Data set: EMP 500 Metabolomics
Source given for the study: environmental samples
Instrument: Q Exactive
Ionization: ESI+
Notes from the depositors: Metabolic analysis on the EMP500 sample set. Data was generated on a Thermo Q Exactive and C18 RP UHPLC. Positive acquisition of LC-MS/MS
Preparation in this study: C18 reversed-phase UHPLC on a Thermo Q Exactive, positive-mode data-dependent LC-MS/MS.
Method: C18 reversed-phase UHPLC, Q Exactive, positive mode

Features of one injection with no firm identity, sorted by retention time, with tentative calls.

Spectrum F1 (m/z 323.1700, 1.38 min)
abundant [above 30% of base peak] | 70.0654 [C4H8N+], 156.0768 [C6H10N3O2+ (C9H13NO2 lost)], 175.1191 [C6H15N4O2+ (C9H8O2 lost)], 323.1713 [C15H23N4O4+ (precursor)]
less abundant [5-30%] | 60.0561, 69.0338 [C4H5O+], 72.0810 [C4H10N+], 83.0493 [C5H7O+], 84.0809 [C5H10N+], 86.0965 [C5H12N+], 87.0441 [C4H7O2+], 89.0597, 99.0440 [C5H7O2+], 110.0713 [C5H8N3+], 111.0441 [C6H7O2+], 112.0868 [C5H10N3+], 115.0867 [C5H11N2O+], 116.0706 [C5H10NO2+], 120.0807 [C8H10N+], 131.0703 [C6H11O3+ (C9H12N4O lost)], 143.1177 [C7H15N2O+ (C8H8N2O3 lost)], 158.0925 [C6H12N3O2+ (C9H11NO2 lost)], 166.0865 [C9H12NO2+ (C6H11N3O2 lost)], 263.1379 [C14H19N2O3+ (CH4N2O lost)], 264.1228 [C14H18NO4+ (CH5N3 lost)]
low abundance [below 5%] | 84.0446 [C4H6NO+], 86.0601 [C4H8NO+], 95.0603 [C5H7N2+], 107.0703 [C4H11O3+], 113.0710 [C5H9N2O+], 129.1021 [C6H13N2O+ (C9H10N2O3 lost)], 130.0497 [C5H8NO3+ (C10H15N3O lost)], 130.0976 [C5H12N3O+ (C10H11NO3 lost)], 155.0703 [C8H11O3+ (C7H12N4O lost)], 173.1284 [C8H17N2O2+ (C7H6N2O2 lost)], 280.1743
Interpretation: Likely formula C15H22N4O4 ([M+H]+, ion C15H23N4O4+).

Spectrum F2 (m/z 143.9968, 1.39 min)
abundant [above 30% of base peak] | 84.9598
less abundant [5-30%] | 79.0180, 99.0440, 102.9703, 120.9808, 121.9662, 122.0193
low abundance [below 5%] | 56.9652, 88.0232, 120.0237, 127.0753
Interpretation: Reads as inorganic or metal-containing ion.

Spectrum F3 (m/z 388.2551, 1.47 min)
abundant [above 30% of base peak] | 70.0654, 72.0810, 86.0965, 89.0597 [C4H9O2+], 133.0860 [C6H13O3+], 388.2537 [C16H38NO9+ (precursor)]
less abundant [5-30%] | 60.0449, 71.0689, 74.0603, 83.0493 [C5H7O+], 84.0445, 84.0808, 101.0708, 110.0714, 112.0870, 116.0706, 126.0917, 129.1025, 130.0500, 130.0865, 142.0861, 143.1178, 148.0604, 168.1379 [C10H18NO+], 170.0815 [C8H12NO3+], 173.0920, 173.1286, 175.1191, 177.1122 [C8H17O4+], 182.0815 [C9H12NO3+], 187.1077, 214.1076, 217.1188, 219.0973, 229.1542, 371.2261 [C16H35O9+ (NH3 lost)]
Interpretation: Best ion formula, uncertain: C16H38NO9+. A better scan would help confirm this.
